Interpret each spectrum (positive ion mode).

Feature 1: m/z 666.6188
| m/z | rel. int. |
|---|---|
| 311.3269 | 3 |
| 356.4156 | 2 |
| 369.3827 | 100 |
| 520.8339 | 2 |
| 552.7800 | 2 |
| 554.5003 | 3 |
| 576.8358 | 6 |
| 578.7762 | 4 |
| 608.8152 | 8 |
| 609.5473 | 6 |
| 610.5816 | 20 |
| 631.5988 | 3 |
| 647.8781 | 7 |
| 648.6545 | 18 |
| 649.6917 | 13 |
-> Reads as inorganic or metal-containing ion. Elutes at 72.6 min.

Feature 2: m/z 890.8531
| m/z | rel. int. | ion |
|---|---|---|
| 563.6819 | 19 |  |
| 564.5936 | 36 |  |
| 577.6730 | 6 |  |
| 578.6250 | 5 | C39H80NO+ |
| 589.6229 | 5 |  |
| 590.6010 | 11 |  |
| 591.6212 | 46 |  |
| 592.6049 | 100 | C39H78NO2+ |
| 603.5983 | 2 |  |
| 604.6694 | 8 |  |
| 605.5967 | 6 |  |
| 606.6439 | 9 |  |
| 617.6630 | 37 | C43H85O+ |
| 618.6344 | 83 |  |
| 619.5951 | 3 |  |
| 620.5919 | 4 |  |
| 631.6164 | 2 |  |
| 632.7198 | 4 |  |
| 645.8647 | 3 |  |
| 646.6786 | 8 |  |
| 873.3491 | 5 |  |
| 874.8494 | 94 |  |
-> Best ion formula, uncertain: C57H112NO5+. Elutes at 72.9 min.
Possible structures for C57H111NO5 [M+H]+ (probability): 0.05 CCCCCCCCCCCCCCCCCCCCCCCC=CC(O)C(CO)NC(=O)CCCCCCCCCCCOC(=O)CCCCCCCCCCCCCCCC; 0.04 CCCCCCCCCCCCCCCCCCCCCCC=CC(O)C(CO)NC(=O)CCCCCCCCCCCCOC(=O)CCCCCCCCCCCCCCCC; 0.04 CCCCCCCCCCCCCCCCCCCCCC=CC(O)C(CO)NC(=O)CCCCCCCCCCCCCOC(=O)CCCCCCCCCCCCCCCC; 0.03 CCCCCCCCCCCCCCCCCCCCC=CC(O)C(CO)NC(=O)CCCCCCCCCCCCCCOC(=O)CCCCCCCCCCCCCCCC; 0.84 something else

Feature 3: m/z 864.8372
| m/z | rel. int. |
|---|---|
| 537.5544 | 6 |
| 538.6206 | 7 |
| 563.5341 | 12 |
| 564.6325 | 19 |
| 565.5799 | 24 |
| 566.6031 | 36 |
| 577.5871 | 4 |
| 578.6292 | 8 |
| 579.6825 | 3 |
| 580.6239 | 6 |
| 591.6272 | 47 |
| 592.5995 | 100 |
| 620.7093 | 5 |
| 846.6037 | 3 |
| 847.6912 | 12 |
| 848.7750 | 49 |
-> Best ion formula, uncertain: C55H110NO5+. This scan alone may not settle the call. Elutes at 72.9 min.

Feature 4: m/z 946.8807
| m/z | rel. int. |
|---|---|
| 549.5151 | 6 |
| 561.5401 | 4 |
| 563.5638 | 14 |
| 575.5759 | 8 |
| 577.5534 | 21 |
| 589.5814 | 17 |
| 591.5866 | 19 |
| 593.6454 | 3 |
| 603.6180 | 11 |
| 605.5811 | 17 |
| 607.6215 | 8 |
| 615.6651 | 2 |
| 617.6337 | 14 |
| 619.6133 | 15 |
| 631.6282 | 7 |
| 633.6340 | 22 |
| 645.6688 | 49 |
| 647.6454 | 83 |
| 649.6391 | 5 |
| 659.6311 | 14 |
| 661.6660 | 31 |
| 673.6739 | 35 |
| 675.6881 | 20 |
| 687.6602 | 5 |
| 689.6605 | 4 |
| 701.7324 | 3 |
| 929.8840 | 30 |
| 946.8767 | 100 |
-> Best ion formula, uncertain: C60H116NO6+. Elutes at 72.9 min.

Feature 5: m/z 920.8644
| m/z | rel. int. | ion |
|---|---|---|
| 521.5984 | 4 |  |
| 523.6426 | 2 |  |
| 535.5370 | 12 |  |
| 537.5238 | 3 |  |
| 549.5625 | 18 | C37H73O2+ |
| 551.6033 | 5 |  |
| 563.5705 | 24 |  |
| 565.5815 | 7 |  |
| 577.5941 | 23 | C39H77O2+ |
| 579.6420 | 7 |  |
| 591.6088 | 49 | C40H79O2+ |
| 593.6974 | 11 |  |
| 605.6232 | 43 | C41H81O2+ |
| 607.6320 | 23 |  |
| 619.6372 | 100 | C42H83O2+ |
| 621.6318 | 71 |  |
| 633.7320 | 34 |  |
| 635.6735 | 25 | C43H87O2+ |
| 647.6718 | 69 | C44H87O2+ |
| 649.6780 | 27 |  |
| 661.6879 | 13 | C45H89O2+ |
| 663.7393 | 5 | C46H95O+ |
| 675.7636 | 18 |  |
| 903.1474 | 3 |  |
| 904.0268 | 15 |  |
-> Best ion formula, uncertain: C58H114NO6+. Elutes at 73.0 min.

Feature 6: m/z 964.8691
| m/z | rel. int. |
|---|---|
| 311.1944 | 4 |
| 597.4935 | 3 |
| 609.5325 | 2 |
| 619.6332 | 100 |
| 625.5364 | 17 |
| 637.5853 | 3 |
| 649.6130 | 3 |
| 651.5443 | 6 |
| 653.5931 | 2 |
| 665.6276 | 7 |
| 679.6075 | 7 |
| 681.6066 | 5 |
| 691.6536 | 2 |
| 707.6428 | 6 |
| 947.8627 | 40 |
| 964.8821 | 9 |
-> Best ion formula, uncertain: C63H114NO5+. This scan alone may not settle the call. Elutes at 72.7 min.

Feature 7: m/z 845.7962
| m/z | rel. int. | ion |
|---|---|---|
| 321.3025 | 7 |  |
| 561.5919 | 3 |  |
| 563.5970 | 72 |  |
| 565.7054 | 3 |  |
| 577.5774 | 19 |  |
| 589.6270 | 100 | C41H81O+ |
| 591.6127 | 6 |  |
| 603.6295 | 7 |  |
| 609.8715 | 5 |  |
| 617.7225 | 2 |  |
| 827.9135 | 5 |  |
-> Best ion formula, uncertain: C55H105O5+. Elutes at 72.5 min.

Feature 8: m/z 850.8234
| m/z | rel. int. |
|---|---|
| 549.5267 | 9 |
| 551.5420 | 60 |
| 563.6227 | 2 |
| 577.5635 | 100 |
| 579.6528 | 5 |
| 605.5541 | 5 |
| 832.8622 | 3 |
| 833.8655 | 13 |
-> Best ion formula, uncertain: C54H108NO5+. This scan alone may not settle the call. Elutes at 72.7 min.

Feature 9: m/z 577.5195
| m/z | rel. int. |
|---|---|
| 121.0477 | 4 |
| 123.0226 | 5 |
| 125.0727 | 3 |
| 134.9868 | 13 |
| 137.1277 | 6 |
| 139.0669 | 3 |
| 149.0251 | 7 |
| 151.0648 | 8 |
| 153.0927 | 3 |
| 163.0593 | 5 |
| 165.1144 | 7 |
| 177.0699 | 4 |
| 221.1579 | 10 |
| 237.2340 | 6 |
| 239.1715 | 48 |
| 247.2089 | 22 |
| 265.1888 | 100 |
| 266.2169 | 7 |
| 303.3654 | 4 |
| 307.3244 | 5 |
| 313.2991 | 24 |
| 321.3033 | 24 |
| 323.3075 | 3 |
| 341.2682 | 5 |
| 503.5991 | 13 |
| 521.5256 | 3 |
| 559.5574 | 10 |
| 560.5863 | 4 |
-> Best ion formula, uncertain: C37H69O4+. This scan alone may not settle the call. Elutes at 72.5 min.

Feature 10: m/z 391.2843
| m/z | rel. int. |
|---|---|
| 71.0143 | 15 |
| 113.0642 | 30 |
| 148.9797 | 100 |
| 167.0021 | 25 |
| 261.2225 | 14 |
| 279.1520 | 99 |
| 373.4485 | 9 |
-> Best ion formula, uncertain: C24H39O4+. This scan alone may not settle the call. Some main peaks are unassigned, so the spectrum may be mixed. Elutes at 72.8 min.

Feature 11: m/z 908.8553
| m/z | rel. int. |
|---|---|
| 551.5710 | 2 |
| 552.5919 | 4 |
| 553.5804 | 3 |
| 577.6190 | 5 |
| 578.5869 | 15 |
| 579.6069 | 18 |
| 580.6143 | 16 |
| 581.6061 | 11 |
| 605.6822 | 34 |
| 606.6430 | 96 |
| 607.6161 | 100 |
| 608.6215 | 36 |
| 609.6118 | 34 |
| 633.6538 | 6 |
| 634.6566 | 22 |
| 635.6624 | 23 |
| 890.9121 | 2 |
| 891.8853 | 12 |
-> Best ion formula, uncertain: C57H112NO6+. What was isolated is the M+2 isotope of that ion. Elutes at 72.5 min.

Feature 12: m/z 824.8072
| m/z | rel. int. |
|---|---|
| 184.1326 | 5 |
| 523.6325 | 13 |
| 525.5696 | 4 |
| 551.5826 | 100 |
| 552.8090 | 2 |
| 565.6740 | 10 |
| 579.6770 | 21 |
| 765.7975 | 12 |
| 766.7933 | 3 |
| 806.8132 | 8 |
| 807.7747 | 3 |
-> Best ion formula, uncertain: C52H106NO5+. This scan alone may not settle the call. Elutes at 72.9 min.

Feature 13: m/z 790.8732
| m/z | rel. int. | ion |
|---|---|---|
| 282.3165 | 1 |  |
| 296.3319 | 8 | C20H42N+ |
| 297.3356 | 1 |  |
| 478.5359 | 3 | C33H68N+ |
| 506.5669 | 3 | C35H72N+ |
| 520.5828 | 4 | C36H74N+ |
| 521.5864 | 1 |  |
| 534.5986 | 52 | C37H76N+ |
| 535.6016 | 17 |  |
| 538.5930 | 5 | C36H76NO+ |
| 539.5963 | 1 |  |
| 562.6296 | 5 | C39H80N+ |
| 563.6328 | 2 |  |
| 590.6606 | 1 |  |
| 772.8649 | 15 | C54H110N+ loss of H2O |
| 773.8686 | 8 |  |
| 790.8752 | 100 | precursor |
-> Tentatively N,N-dioctadecyloctadecan-1-amine oxide, CCCCCCCCCCCCCCCCCC[N+]([O-])(CCCCCCCCCCCCCCCCCC)CCCCCCCCCCCCCCCCCC or a related isomer (C54H111NO, [M+H]+). Elutes at 72.7 min.
Possible structures for C54H111NO [M+H]+ (probability): 0.60 N,N-dioctadecyloctadecan-1-amine oxide, CCCCCCCCCCCCCCCCCC[N+]([O-])(CCCCCCCCCCCCCCCCCC)CCCCCCCCCCCCCCCCCC; 0.40 something else

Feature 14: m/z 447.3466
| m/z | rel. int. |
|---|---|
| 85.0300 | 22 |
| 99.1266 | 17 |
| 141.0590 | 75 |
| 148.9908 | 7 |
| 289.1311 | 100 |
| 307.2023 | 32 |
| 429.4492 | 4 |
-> Best ion formula, uncertain: C28H47O4+. This scan alone may not settle the call. Some main peaks are unassigned, so the spectrum may be mixed. Elutes at 72.6 min.

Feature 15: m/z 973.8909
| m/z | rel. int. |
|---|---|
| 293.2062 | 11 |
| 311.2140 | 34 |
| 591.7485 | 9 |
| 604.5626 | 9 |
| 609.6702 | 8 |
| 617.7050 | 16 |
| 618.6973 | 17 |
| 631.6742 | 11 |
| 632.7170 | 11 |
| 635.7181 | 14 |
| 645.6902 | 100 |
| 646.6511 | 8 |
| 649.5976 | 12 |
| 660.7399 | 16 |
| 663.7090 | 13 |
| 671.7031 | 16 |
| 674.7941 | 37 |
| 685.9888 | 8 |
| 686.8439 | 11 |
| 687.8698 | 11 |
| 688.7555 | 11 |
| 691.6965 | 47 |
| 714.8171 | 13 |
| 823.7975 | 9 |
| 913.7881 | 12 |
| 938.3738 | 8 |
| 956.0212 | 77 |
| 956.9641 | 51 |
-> Best ion formula, uncertain: C61H117N2O6+. This ion alone may not settle the call. Elutes at 72.6 min.

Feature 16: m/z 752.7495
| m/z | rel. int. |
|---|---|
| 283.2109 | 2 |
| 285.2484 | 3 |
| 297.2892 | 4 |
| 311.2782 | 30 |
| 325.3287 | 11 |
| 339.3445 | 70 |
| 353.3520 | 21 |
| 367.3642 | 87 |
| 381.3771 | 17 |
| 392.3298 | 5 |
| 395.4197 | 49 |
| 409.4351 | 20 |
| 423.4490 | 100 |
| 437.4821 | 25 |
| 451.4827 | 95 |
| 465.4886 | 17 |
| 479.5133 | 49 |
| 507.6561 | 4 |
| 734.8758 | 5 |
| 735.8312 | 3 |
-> Best ion formula, uncertain: C48H98NO4+. Some main peaks are unassigned, so the spectrum may be mixed. Elutes at 72.5 min.

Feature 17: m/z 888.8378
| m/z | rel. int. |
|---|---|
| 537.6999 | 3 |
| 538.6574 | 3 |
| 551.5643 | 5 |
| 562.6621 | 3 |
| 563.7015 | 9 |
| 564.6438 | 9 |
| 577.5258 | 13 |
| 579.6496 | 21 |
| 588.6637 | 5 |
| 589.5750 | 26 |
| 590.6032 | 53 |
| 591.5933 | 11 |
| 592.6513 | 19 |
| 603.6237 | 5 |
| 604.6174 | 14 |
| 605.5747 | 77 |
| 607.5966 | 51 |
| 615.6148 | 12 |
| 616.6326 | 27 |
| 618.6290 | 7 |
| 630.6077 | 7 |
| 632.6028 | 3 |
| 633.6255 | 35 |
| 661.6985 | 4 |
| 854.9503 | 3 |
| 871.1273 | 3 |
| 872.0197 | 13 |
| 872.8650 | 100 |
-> Best ion formula, uncertain: C57H110NO5+. This scan alone may not settle the call. Elutes at 72.5 min.

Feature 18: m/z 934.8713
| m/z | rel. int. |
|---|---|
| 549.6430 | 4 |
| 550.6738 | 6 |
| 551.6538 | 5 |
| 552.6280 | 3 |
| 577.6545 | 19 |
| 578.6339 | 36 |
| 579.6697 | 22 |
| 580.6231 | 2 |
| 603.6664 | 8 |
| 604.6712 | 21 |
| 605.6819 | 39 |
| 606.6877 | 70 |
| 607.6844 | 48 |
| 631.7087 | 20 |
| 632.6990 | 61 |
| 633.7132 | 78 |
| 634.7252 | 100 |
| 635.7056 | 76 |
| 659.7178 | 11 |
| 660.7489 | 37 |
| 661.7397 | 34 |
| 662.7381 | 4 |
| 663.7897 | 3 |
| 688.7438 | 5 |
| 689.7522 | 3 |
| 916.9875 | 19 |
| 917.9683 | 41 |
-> Best ion formula, uncertain: C59H114NO6+. What was isolated is the M+2 isotope of that ion. Elutes at 72.5 min.

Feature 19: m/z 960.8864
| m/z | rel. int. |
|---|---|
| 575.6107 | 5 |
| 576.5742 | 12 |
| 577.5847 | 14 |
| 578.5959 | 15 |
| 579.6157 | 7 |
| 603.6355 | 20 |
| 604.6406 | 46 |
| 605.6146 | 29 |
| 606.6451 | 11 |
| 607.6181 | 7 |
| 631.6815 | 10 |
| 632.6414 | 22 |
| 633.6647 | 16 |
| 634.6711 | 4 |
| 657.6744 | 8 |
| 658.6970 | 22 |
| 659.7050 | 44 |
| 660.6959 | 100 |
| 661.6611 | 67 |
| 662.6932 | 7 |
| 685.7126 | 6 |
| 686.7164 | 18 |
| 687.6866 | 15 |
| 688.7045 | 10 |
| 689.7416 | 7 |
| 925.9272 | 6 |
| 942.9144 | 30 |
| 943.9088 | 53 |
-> Best ion formula, uncertain: C61H116NO6+. What was isolated is the M+2 isotope of that ion. Elutes at 72.6 min.

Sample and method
Species: Homo sapiens
Instrument: LTQ Orbitrap Velos
Method: lipidomics, positive mode
Material: Calu-3 2B4 cells
Treatment: MERS-CoV delta16 mutant infection
Time: 24 hours
Title: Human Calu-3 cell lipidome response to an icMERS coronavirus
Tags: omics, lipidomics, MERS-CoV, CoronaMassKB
